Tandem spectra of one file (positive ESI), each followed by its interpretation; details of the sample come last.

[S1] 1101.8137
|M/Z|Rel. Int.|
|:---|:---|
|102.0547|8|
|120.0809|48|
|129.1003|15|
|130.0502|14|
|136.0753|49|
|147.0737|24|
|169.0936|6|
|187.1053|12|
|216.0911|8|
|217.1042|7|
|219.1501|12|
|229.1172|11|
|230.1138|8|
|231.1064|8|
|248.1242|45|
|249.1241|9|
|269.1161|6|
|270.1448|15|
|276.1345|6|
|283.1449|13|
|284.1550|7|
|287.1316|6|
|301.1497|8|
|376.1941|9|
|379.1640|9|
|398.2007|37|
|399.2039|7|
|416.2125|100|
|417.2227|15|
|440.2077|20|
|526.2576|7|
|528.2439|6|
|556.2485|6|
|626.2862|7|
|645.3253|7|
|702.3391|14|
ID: Small ions: 120.0809 C8H10N+, 102.0547 C4H8NO2+. Often a marker: 120.0809 (phenylalanine immonium); isomers are possible. No confident formula. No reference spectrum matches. tR 341 s.

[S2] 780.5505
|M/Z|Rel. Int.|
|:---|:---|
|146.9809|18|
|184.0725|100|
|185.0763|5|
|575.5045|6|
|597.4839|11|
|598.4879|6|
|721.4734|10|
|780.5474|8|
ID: Tentative composition C42H80NNaO8P+. Class: Glycerophospholipids. Estimated probability 0.62. tR 470 s.
Annotated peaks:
  146.9809 = C2H5NaO4P+
  721.4734 = C39H71NaO8P+
  780.5474 = precursor

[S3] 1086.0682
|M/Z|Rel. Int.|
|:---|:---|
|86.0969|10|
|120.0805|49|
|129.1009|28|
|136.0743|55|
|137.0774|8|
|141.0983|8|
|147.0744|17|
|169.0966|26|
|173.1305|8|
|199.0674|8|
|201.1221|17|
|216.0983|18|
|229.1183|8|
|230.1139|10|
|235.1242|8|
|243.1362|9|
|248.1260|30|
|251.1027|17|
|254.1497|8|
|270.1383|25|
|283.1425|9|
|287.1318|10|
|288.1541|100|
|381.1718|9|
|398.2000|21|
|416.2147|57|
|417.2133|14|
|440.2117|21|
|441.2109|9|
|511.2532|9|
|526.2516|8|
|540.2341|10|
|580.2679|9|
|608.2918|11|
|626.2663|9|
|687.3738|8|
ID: Small ions: 147.0744 C5H11N2O3+, 120.0805 C8H10N+, 86.0969 C5H12N+. Often a marker: 120.0805 (phenylalanine immonium); isomers are possible. No confident formula. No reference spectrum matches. tR 377 s.

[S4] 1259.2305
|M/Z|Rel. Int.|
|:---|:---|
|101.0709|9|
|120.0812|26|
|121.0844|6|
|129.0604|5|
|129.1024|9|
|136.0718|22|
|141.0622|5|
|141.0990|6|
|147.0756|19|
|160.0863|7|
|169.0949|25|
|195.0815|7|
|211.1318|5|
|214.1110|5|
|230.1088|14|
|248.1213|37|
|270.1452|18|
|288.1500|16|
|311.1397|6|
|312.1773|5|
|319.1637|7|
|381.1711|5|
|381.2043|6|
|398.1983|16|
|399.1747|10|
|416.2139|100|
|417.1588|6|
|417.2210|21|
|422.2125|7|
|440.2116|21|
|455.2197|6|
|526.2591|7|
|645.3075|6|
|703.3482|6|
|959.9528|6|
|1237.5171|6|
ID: Small ions: 120.0812 C8H10N+, 101.0709 C4H9N2O+. Often a marker: 120.0812 (phenylalanine immonium); isomers are possible. No confident formula. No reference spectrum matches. tR 384 s.

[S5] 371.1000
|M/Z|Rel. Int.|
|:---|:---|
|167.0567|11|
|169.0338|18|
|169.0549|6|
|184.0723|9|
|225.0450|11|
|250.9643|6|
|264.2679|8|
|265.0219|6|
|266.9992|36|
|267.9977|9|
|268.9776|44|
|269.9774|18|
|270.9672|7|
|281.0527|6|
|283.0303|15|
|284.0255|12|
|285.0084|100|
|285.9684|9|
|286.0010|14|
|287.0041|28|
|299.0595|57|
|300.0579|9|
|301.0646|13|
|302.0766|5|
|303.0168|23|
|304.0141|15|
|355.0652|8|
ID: Reads as siloxane background ion. Estimated probability 0.95. tR 494 s.

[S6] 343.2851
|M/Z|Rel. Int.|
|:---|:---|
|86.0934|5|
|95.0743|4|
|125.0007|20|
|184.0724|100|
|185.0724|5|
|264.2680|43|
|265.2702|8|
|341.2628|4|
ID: Candidate ion formulas, none certain: C21H35N4+ 0.08. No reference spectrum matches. tR 486 s.

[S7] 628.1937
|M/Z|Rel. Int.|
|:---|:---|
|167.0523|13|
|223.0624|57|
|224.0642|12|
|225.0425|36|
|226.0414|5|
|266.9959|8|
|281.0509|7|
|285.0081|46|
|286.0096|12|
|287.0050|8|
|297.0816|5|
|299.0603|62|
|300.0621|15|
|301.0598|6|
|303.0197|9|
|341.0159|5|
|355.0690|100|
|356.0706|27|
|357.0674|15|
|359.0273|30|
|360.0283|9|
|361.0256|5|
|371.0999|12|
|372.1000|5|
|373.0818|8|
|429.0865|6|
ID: Reads as siloxane background ion. Estimated probability 0.95. tR 528 s.

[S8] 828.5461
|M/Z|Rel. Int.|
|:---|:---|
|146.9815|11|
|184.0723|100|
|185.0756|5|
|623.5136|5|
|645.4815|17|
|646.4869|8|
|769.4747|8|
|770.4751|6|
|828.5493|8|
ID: Tentative composition C46H80NNaO8P+. Class: Glycerophospholipids. Estimated probability 0.89. tR 467 s.
Annotated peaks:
  146.9815 = C2H5NaO4P+
  769.4747 = C43H71NaO8P+
  770.4751 = C42H70NNaO8P+
  828.5493 = precursor

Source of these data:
Acquired on: maXis
Sample: run type: blank
Title: S aureus infection biomarkers
